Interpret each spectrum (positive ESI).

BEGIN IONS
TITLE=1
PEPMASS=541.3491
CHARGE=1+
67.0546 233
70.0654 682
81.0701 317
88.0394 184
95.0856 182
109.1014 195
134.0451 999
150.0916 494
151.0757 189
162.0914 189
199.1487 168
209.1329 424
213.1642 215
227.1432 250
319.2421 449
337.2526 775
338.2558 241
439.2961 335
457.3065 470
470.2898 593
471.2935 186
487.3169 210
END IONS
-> Mass differences fit 3 H2O to 487.3169. [M+NH4]+ of C28H45NO8, probably Asp-CA, CC(CCC(=O)NC(CC(=O)O)C(=O)O)C1CCC2C3C(O)CC4CC(O)CCC4(C)C3CC(O)C12C. Class: Steroids and steroid derivatives. Eluted at 229 s.
Possible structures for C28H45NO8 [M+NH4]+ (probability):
- Asp-CA, CC(CCC(=O)NC(CC(=O)O)C(=O)O)C1CCC2C3C(O)CC4CC(O)CCC4(C)C3CC(O)C12C 0.79
- not listed 0.21

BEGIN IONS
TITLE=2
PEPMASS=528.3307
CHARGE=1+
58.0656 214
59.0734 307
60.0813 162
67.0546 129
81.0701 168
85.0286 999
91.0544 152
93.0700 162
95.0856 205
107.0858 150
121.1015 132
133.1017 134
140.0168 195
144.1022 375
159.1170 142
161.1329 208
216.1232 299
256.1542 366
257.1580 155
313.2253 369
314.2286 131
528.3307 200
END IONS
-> Ion C29H47NNaO6+, likely [M+Na]+ of C29H47NO6; structure open. Class: Steroids and steroid derivatives. This ion alone may not settle the call. Eluted at 231 s.

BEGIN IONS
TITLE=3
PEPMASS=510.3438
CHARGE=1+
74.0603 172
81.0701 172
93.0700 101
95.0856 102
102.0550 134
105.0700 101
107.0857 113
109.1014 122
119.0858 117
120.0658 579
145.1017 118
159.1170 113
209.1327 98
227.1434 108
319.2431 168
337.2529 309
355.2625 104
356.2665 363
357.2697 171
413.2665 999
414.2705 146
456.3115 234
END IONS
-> Mass differences fit 3 H2O to 456.3115. Ion formula C28H48NO7+; adduct and structure open. Eluted at 233 s.

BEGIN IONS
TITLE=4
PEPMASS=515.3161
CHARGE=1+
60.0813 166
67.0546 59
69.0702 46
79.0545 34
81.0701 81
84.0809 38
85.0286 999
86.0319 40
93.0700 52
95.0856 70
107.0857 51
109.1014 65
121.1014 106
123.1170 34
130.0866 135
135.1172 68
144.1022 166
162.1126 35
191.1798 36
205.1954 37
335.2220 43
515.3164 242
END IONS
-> Small ions: 144.1022 C7H14NO2+, 135.1172 C10H15+, 130.0866 C6H12NO2+, 121.1014 C9H13+, 95.0856 C7H11+, 85.0286 C4H5O2+, 81.0701 C6H9+, 60.0813 C3H10N+. Ranked ion formulas (unconfirmed): C26H47N2O6S+ 0.54. Eluted at 235 s.

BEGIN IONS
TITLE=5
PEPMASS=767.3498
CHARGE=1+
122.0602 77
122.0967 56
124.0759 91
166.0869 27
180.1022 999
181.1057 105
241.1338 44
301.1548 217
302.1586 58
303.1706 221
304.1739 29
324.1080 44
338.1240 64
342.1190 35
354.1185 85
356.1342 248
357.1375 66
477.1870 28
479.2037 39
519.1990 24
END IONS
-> Fragments: 356.1342 C16H22NO8+, 180.1022 C10H14NO2+. Ion C39H51N4O12+, likely [M+H]+ of C39H50N4O12; structure open. Eluted at 235 s.

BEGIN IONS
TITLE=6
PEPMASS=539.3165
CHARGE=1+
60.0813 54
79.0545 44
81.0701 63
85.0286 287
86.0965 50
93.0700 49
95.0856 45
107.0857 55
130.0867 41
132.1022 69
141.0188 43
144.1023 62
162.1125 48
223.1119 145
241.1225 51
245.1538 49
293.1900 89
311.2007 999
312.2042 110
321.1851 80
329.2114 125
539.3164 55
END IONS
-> Small ions: 144.1023 C7H14NO2+, 132.1022 C6H14NO2+, 107.0857 C8H11+, 85.0286 C4H5O2+, 81.0701 C6H9+, 60.0813 C3H10N+. Ranked ion formulas (unconfirmed): C28H47N2O6S+ 0.24. Eluted at 237 s.

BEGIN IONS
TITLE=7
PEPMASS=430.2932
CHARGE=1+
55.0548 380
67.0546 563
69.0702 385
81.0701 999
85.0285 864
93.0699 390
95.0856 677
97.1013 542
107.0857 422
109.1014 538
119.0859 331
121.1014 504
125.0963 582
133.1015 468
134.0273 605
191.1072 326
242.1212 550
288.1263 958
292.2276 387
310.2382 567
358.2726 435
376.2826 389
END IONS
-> [M+H-2H2O]+ of C26H43NO6; best candidate, uncertain: glycocholic acid, CC(CCC(=O)NCC(=O)O)C1CCC2C3C(O)CC4CC(O)CCC4(C)C3CC(O)C12C. A better scan would help confirm this. Eluted at 237 s.
Possible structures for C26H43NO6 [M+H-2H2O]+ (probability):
- glycocholic acid, CC(CCC(=O)NCC(=O)O)C1CCC2C3C(O)CC4CC(O)CCC4(C)C3CC(O)C12C 0.61
- not listed 0.39

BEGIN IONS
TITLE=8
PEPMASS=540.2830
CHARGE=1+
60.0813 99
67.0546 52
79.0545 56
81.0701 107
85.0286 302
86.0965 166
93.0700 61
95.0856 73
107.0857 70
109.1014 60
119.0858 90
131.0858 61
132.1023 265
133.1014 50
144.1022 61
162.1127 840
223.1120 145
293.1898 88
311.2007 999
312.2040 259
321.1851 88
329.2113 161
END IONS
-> Small ions: 162.1127 C7H16NO3+, 132.1023 C6H14NO2+, 119.0858 C9H11+, 95.0856 C7H11+, 86.0965 C5H12N+, 85.0286 C4H5O2+, 81.0701 C6H9+, 60.0813 C3H10N+. Eluted at 237 s.

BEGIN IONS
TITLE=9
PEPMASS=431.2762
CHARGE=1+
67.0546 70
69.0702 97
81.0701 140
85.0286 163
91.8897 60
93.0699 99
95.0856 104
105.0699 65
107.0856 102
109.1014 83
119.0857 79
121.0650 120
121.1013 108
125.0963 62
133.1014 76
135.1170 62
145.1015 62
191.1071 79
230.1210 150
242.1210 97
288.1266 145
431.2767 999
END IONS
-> Likely cholic acid, CC(CCC(=O)O)C1CCC2C3C(O)CC4CC(O)CCC4(C)C3CC(O)C12C or a close isomer (C24H40O5, [M+Na]+). This ion alone may not settle the call. Eluted at 238 s.

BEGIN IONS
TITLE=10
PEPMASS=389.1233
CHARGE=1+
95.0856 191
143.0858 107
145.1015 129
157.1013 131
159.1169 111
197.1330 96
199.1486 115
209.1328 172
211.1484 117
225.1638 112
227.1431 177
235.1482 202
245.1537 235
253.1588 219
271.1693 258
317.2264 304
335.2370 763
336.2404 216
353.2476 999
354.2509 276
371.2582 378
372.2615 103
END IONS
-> Ion formula C20H21O8+; adduct and structure open. A better scan would help confirm this. Some main peaks are unassigned, so the spectrum may be mixed. Eluted at 241 s.

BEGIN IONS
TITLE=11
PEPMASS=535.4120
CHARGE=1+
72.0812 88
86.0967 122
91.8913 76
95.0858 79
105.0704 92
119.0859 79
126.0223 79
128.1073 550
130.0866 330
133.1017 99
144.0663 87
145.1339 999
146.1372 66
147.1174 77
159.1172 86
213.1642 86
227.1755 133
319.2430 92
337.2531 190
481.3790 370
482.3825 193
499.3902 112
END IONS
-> Mass differences fit 2 H2O to 499.3902, 3 H2O to 481.3790. Ion C31H55N2O5+, likely [M+H]+ of C31H54N2O5; structure open. Eluted at 242 s.

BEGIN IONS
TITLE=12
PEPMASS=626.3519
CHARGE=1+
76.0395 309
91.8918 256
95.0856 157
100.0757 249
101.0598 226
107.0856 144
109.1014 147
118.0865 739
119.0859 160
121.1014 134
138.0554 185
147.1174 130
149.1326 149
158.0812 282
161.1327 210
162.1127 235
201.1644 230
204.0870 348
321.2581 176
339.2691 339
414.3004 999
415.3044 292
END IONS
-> Small ions: 162.1127 C7H16NO3+, 161.1327 C12H17+, 138.0554 C7H8NO2+, 119.0859 C9H11+, 118.0865 C5H12NO2+, 101.0598 C5H9O2+, 100.0757 C5H10NO+, 76.0395 C2H6NO2+. Ranked ion formulas (unconfirmed): C32H52NO11+ 0.11. Eluted at 243 s.

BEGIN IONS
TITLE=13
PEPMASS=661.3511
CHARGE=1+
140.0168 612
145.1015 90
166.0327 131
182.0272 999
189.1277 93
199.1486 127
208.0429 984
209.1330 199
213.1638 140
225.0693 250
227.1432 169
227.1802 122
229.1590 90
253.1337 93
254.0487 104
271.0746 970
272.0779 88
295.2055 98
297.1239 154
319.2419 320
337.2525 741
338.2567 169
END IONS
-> Ion C35H53N2O8S+, likely [M+H]+ of C35H52N2O8S; structure open. Eluted at 243 s.
Possible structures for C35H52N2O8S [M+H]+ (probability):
- CC(=O)Nc1ccc(O)c(SCC(NC(=O)CCC(C)C2CCC3C4C(O)CC5CC(O)CCC5(C)C4CC(O)C23C)C(=O)O)c1 (in silico) 0.22
- not listed 0.78

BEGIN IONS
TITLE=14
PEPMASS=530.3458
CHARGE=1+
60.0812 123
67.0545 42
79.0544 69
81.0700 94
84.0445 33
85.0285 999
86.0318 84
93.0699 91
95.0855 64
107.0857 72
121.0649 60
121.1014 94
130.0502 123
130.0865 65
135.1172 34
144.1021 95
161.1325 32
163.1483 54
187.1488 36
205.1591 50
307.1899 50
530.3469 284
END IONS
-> Ion C29H49NNaO6+, likely [M+Na]+ of C29H49NO6; structure open. This ion alone may not settle the call. Eluted at 244 s.

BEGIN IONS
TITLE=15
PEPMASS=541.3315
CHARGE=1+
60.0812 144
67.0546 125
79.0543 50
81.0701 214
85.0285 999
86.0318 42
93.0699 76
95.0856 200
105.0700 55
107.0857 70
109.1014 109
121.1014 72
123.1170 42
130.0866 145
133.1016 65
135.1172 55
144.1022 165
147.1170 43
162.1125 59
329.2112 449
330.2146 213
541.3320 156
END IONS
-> Small ions: 144.1022 C7H14NO2+, 130.0866 C6H12NO2+, 109.1014 C8H13+, 95.0856 C7H11+, 85.0285 C4H5O2+, 81.0701 C6H9+, 67.0546 C5H7+, 60.0812 C3H10N+. Ranked ion formulas (unconfirmed): C28H49N2O6S+ 0.50. Eluted at 244 s.

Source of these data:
Sample origin: Homo sapiens
Mass spectrometer: Q Exactive
Study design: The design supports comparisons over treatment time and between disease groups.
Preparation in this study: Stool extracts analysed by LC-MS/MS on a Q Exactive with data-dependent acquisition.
Sample metadata: clinical group: inflammatory bowel disease; material: feces; time: week 0
Data set: Untargeted Metabolomics Samples UCSD
Repository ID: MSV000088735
